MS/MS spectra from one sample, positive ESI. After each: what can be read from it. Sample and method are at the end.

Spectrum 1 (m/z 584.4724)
{70.9878, 2%}  {71.0856, 3%}  {80.9627, 3%}  {85.1009, 3%}  {87.0439, 4%}  {89.0592, 81%}[C4H9O2+]  {107.0700, 8%}[C4H11O3+]  {130.0858, 4%}  {133.0856, 100%}[C6H13O3+]  {177.1115, 22%}[C8H17O4+]  {201.0154, 2%}  {210.7518, 2%}  {221.1369, 3%}  {239.1505, 2%}  {305.1747, 2%}  {306.2102, 2%}  {327.2006, 5%}[C14H31O8+]  {338.6630, 2%}  {364.2015, 2%}  {371.2253, 7%}[C16H35O9+]  {411.7335, 2%}  {425.9216, 2%}  {468.8227, 2%}  {500.0069, 2%}
Identity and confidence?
[M+NH4]+ of C30H62O9; a weak lead is CCCCCCCCCCCCCCOCCOCCOCCOCCOCCOCCOCCOCCO or something close to it. Likely class: Organooxygen compounds. RT 645 s.
Ranked candidates for C30H62O9 [M+NH4]+: 0.58 CCCCCCCCCCCCCCOCCOCCOCCOCCOCCOCCOCCOCCO | 0.42 something else

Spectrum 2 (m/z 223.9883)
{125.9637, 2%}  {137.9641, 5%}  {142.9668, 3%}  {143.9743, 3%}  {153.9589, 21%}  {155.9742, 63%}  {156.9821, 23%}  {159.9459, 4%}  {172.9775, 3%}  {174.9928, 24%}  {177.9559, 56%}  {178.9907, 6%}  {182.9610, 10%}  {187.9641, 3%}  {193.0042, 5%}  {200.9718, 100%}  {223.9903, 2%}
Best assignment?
Likely inorganic or metal-containing ion. RT 592 s.

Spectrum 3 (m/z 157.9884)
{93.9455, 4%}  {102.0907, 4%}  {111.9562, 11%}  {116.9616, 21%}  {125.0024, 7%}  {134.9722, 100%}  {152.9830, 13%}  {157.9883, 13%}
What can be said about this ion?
Likely inorganic or metal-containing ion. RT 597 s.

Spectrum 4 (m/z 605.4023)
{95.0851, 5%}[C7H11+]  {109.1009, 2%}[C8H13+]  {113.0603, 1%}  {131.0699, 2%}[C6H11O3+]  {153.0522, 5%}[C6H10NaO3+]  {159.1011, 2%}[C8H15O3+]  {181.0833, 9%}[C8H14NaO3+]  {193.0838, 2%}  {239.2366, 2%}[C16H31O+]  {255.0484, 1%}  {284.7919, 1%}  {327.1787, 4%}[C17H27O6+]  {349.1610, 24%}[C17H26NaO6+]  {363.1791, 1%}  {425.3245, 11%}[C25H45O5+]  {428.8331, 1%}  {447.3069, 31%}[C25H44NaO5+]  {453.3565, 16%}[C27H49O5+]  {461.3213, 1%}  {475.3381, 46%}[C27H48NaO5+]  {554.5416, 1%}  {584.2115, 1%}  {605.4022, 100%}[precursor]
What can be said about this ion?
Best ion formula, uncertain: C33H58NaO8+. RT 671 s.

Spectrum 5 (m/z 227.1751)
{100.1118, 65%}[C6H14N+]  {117.1385, 2%}  {209.1647, 45%}[C12H21N2O+ (loss of H2O)]  {227.1752, 100%}[precursor]
Identity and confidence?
Tentatively 1,8-diazacyclotetradecane-2,7-dione, O=C1CCCCC(=O)NCCCCCCN1 (C12H22N2O2, [M+H]+). RT 675 s.
Ranked candidates for C12H22N2O2 [M+H]+: 0.65 1,8-diazacyclotetradecane-2,7-dione, O=C1CCCCC(=O)NCCCCCCN1 | 0.35 something else

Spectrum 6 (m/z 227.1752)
{100.1117, 65%}[C6H14N+]  {117.1385, 2%}  {209.1645, 43%}[C12H21N2O+ (loss of H2O)]  {227.1751, 100%}[precursor]
Annotation?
Tentatively 1,8-diazacyclotetradecane-2,7-dione, O=C1CCCCC(=O)NCCCCCCN1 (C12H22N2O2, [M+H]+). RT 665 s.
Ranked candidates for C12H22N2O2 [M+H]+: 0.65 1,8-diazacyclotetradecane-2,7-dione, O=C1CCCCC(=O)NCCCCCCN1 | 0.35 something else

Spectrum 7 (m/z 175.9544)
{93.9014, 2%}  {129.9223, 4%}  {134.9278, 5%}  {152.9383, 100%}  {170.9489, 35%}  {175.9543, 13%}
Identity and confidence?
Likely inorganic or metal-containing ion. RT 590 s.

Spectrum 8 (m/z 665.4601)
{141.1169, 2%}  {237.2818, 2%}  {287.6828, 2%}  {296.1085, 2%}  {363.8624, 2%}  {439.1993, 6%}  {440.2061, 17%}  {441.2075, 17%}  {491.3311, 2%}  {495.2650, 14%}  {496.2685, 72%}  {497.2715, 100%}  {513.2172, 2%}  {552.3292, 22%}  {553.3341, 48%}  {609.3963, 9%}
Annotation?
Best ion formula, uncertain: C42H64O4P+. The selected precursor is its M+2 isotope peak. RT 661 s.

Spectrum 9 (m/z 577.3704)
{119.0852, 3%}[C9H11+]  {153.0522, 13%}[C6H10NaO3+]  {172.0157, 3%}  {211.0906, 3%}  {270.1619, 3%}  {275.7403, 4%}  {283.1291, 3%}  {299.1481, 5%}[C15H23O6+]  {311.2008, 3%}[C21H27O2+]  {317.2294, 4%}  {321.1296, 28%}[C15H22NaO6+]  {322.3480, 3%}  {339.0966, 3%}  {375.8779, 3%}  {391.1560, 3%}  {405.2237, 27%}[C21H34NaO6+]  {419.2771, 5%}  {425.3262, 28%}[C25H45O5+]  {447.3073, 71%}[C25H44NaO5+]  {461.3205, 8%}  {468.7882, 3%}  {497.3053, 3%}[C25H46NaO8+ (loss of C6H8)]  {502.2623, 3%}  {515.5928, 3%}  {545.1551, 3%}  {547.3303, 3%}  {577.3685, 100%}[precursor]
What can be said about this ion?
Best ion formula, uncertain: C31H54NaO8+. RT 665 s.

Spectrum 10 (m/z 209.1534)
{79.0546, 3%}[C6H7+]  {81.0695, 22%}[C6H9+]  {83.0853, 8%}[C6H11+]  {91.0544, 4%}[C7H7+]  {93.0699, 7%}[C7H9+]  {95.0852, 33%}[C7H11+]  {97.0652, 5%}[C6H9O+]  {100.1117, 50%}  {107.0852, 13%}[C8H11+]  {109.1009, 11%}[C8H13+]  {110.0598, 2%}  {111.0805, 5%}[C7H11O+ (loss of C6H10O)]  {119.0858, 2%}[C9H11+ (loss of C4H10O2)]  {121.1010, 7%}[C9H13+ (loss of C4H8O2)]  {127.0859, 10%}  {128.0707, 4%}  {131.0856, 6%}[C10H11+ (loss of C3H10O2)]  {133.1011, 6%}[C10H13+ (loss of C3H8O2)]  {135.0807, 4%}[C9H11O+ (loss of C4H10O)]  {139.0863, 24%}  {147.1171, 9%}[C11H15+ (loss of C2H6O2)]  {149.0962, 4%}[C10H13O+ (loss of C3H8O)]  {149.1320, 23%}[C11H17+ (loss of C2H4O2)]  {163.1478, 15%}[C12H19+ (loss of CH2O2)]  {171.8915, 2%}  {173.1322, 29%}[C13H17+ (loss of 2 H2O)]  {191.1427, 27%}[C13H19O+ (loss of H2O)]  {209.1532, 100%}[precursor]
Best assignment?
The ion is C13H21O2+. RT 647 s.

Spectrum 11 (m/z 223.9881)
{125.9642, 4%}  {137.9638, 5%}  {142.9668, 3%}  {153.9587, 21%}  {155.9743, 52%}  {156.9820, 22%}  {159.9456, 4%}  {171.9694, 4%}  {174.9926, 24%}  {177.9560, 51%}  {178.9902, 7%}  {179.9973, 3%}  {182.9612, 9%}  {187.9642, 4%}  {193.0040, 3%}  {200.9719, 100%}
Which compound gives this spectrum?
Likely inorganic or metal-containing ion. RT 591 s.

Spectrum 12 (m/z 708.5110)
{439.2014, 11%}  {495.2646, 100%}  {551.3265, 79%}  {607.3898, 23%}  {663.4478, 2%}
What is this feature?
Ranked ion formulas (unconfirmed): C44H71NO4P+ 0.18. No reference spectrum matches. RT 666 s.

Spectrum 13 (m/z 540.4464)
{71.0855, 3%}  {85.1013, 3%}  {87.0438, 3%}  {89.0593, 75%}  {107.0702, 7%}[C4H11O3+]  {130.0854, 5%}  {133.0856, 100%}  {151.0964, 2%}  {177.1116, 23%}  {195.1207, 2%}  {239.1481, 5%}[C10H23O6+]  {256.2631, 5%}[C16H34NO+]  {283.1742, 5%}[C12H27O7+]  {283.2621, 2%}  {284.2935, 2%}  {311.2929, 3%}  {327.2009, 16%}[C14H31O8+]
Annotation?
[M+NH4]+ of C28H58O8; a weak lead is CCCCCCCCCCCCCCOCCOCCOCCOCCOCCOCCOCCO or something close to it. RT 648 s.
Ranked candidates for C28H58O8 [M+NH4]+: 0.59 CCCCCCCCCCCCCCOCCOCCOCCOCCOCCOCCOCCO | 0.41 something else

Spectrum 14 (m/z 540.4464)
{87.0436, 3%}  {89.0593, 74%}  {107.0699, 8%}[C4H11O3+]  {130.0859, 4%}  {133.0856, 100%}  {151.0961, 3%}  {177.1118, 26%}  {195.1227, 2%}  {221.1387, 2%}  {239.1490, 5%}[C10H23O6+]  {256.2633, 2%}  {283.1746, 6%}[C12H27O7+]  {327.2006, 18%}[C14H31O8+]
Which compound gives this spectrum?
[M+NH4]+ of C28H58O8; a weak lead is CCCCCCCCCCCCCCOCCOCCOCCOCCOCCOCCOCCO or something close to it. Likely class: Organooxygen compounds. RT 638 s.
Ranked candidates for C28H58O8 [M+NH4]+: 0.59 CCCCCCCCCCCCCCOCCOCCOCCOCCOCCOCCOCCO | 0.41 something else

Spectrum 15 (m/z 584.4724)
{87.0437, 4%}  {89.0594, 80%}[C4H9O2+]  {107.0699, 7%}[C4H11O3+]  {130.0862, 3%}  {131.0698, 2%}  {133.0857, 100%}[C6H13O3+]  {151.0960, 3%}  {177.1119, 25%}[C8H17O4+]  {221.1382, 2%}  {239.1487, 2%}  {283.1747, 2%}  {327.2011, 4%}  {371.2271, 8%}[C16H35O9+]
Identity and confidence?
[M+NH4]+ of C30H62O9; a weak lead is CCCCCCCCCCCCCCOCCOCCOCCOCCOCCOCCOCCOCCO or something close to it. Likely class: Organooxygen compounds. RT 636 s.
Ranked candidates for C30H62O9 [M+NH4]+: 0.60 CCCCCCCCCCCCCCOCCOCCOCCOCCOCCOCCOCCOCCO | 0.40 something else

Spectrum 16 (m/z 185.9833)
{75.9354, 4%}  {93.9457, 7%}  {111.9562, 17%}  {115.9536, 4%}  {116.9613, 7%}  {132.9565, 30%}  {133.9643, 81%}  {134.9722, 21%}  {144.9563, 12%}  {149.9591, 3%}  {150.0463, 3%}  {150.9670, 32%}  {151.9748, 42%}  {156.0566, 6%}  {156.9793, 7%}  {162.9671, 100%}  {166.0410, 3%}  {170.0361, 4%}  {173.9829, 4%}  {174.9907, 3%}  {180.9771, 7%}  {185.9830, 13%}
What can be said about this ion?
Likely inorganic or metal-containing ion. RT 593 s.

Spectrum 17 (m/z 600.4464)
{69.0697, 5%}[C5H9+]  {71.0858, 6%}[C5H11+]  {73.0645, 4%}[C4H9O+]  {81.0700, 7%}[C6H9+]  {85.1010, 7%}[C6H13+]  {87.0441, 9%}[C4H7O2+]  {89.0592, 88%}  {95.0851, 41%}[C7H11+]  {97.1012, 7%}[C7H13+]  {101.0595, 10%}[C5H9O2+]  {109.1011, 8%}[C8H13+]  {117.0904, 5%}[C6H13O2+]  {133.0856, 100%}  {141.0905, 8%}[C8H13O2+]  {142.8157, 4%}  {149.9109, 5%}  {159.1006, 25%}[C8H15O3+]  {173.1166, 6%}[C9H17O3+]  {177.1116, 29%}  {205.8070, 5%}  {211.2057, 8%}[C14H27O+]  {341.1936, 7%}  {355.2112, 46%}[C19H31O6+]  {411.3098, 15%}[C24H43O5+]  {425.3259, 66%}[C25H45O5+]  {433.8194, 4%}  {446.4535, 4%}  {453.3565, 18%}[C27H49O5+]
What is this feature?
Best ion formula, uncertain: C33H62NO8+. RT 664 s.

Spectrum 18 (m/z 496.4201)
{57.0702, 7%}[C4H9+]  {71.0851, 6%}[C5H11+]  {74.0238, 6%}  {85.1010, 17%}[C6H13+]  {89.0593, 96%}  {97.9872, 7%}  {118.9982, 6%}  {131.0452, 6%}  {133.0855, 100%}  {142.9653, 7%}  {144.1049, 7%}  {172.9490, 6%}  {177.1118, 36%}  {179.8535, 6%}  {239.1492, 12%}[C10H23O6+]  {257.2473, 10%}[C16H33O2+]  {282.9522, 8%}  {283.1740, 42%}[C12H27O7+]  {303.2124, 6%}  {376.3729, 6%}  {447.1537, 7%}  {451.3630, 13%}[C24H51O7+ (loss of C2H7N)]  {469.6679, 6%}
What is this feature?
[M+NH4]+ of C26H54O7; a weak lead is 3,6,9,12,15,18-Hexaoxadotriacontan-1-ol, CCCCCCCCCCCCCCOCCOCCOCCOCCOCCOCCO or something close to it. Likely class: Organooxygen compounds. RT 632 s.
Ranked candidates for C26H54O7 [M+NH4]+: 0.57 3,6,9,12,15,18-Hexaoxadotriacontan-1-ol, CCCCCCCCCCCCCCOCCOCCOCCOCCOCCOCCO | 0.43 something else

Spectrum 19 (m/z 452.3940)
{71.0856, 11%}[C5H11+]  {85.1010, 15%}[C6H13+]  {89.0593, 88%}  {133.0855, 100%}  {151.0959, 9%}[C6H15O4+]  {177.1111, 21%}  {239.1488, 38%}[C10H23O6+]  {407.3344, 13%}[C22H47O6+ (loss of C2H7N)]  {448.3137, 6%}
Best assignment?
[M+NH4]+ of C24H50O6; probably CCCCCCCCCCCCCCOCCOCCOCCOCCOCCO or a near isomer. RT 627 s.
Ranked candidates for C24H50O6 [M+NH4]+: 0.73 CCCCCCCCCCCCCCOCCOCCOCCOCCOCCO | 0.27 something else

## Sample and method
Mass spectrometer: LTQ Orbitrap Elite
Run type: pooled QC
Dataset: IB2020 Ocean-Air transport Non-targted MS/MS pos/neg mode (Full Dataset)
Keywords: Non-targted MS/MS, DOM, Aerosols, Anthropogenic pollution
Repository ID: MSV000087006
